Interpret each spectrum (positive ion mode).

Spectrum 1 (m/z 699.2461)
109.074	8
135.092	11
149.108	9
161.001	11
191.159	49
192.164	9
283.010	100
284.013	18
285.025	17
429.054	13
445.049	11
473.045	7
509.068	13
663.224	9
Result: By mass alone: 135.092 C8H11N2+. RT = 4.9 min

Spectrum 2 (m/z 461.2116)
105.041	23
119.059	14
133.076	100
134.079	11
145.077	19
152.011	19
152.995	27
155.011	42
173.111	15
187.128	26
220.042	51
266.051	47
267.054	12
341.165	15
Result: By mass alone: 133.076 C8H9N2+. RT = 5.0 min

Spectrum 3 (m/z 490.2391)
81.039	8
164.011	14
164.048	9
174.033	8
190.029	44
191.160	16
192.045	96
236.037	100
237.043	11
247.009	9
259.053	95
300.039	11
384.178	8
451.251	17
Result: Unassigned. RT = 5.0 min

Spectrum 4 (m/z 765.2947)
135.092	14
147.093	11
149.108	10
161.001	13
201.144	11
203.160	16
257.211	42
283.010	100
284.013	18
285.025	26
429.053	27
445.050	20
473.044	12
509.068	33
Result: By mass alone: 135.092 C8H11N2+. RT = 5.2 min

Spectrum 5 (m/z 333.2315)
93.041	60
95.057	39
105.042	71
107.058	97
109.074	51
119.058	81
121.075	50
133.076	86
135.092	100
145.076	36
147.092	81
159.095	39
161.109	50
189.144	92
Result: By mass alone: 147.092 C9H11N2+, 135.092 C8H11N2+, 133.076 C8H9N2+. RT = 5.2 min

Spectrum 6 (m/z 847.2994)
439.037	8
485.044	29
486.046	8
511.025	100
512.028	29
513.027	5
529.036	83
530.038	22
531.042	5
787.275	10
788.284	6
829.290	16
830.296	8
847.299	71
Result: Mass differences fit H2O to 829.290, C2H4O2 to 787.275. RT = 5.2 min

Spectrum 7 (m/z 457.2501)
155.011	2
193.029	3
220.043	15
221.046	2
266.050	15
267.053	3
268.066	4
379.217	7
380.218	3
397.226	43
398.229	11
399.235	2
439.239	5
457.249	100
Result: Mass differences fit H2O to 439.239, C2H4O2 to 397.226. RT = 5.3 min

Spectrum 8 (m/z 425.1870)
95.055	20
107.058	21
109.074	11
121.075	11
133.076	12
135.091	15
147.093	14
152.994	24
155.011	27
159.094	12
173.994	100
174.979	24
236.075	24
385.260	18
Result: Ion formula probably C25H26N2NaO3+. Another ion of the same compound would help confirm this. Some main peaks are unassigned, so the spectrum may be mixed. RT = 5.3 min

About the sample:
Source given for the study: Several mushrooms species
MS platform: impact HD
Material: mushroom fruiting body tissue
Extract: methanol
Setting: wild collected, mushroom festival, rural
Project: Mount Pisgah Mushrooms 2019 Samples
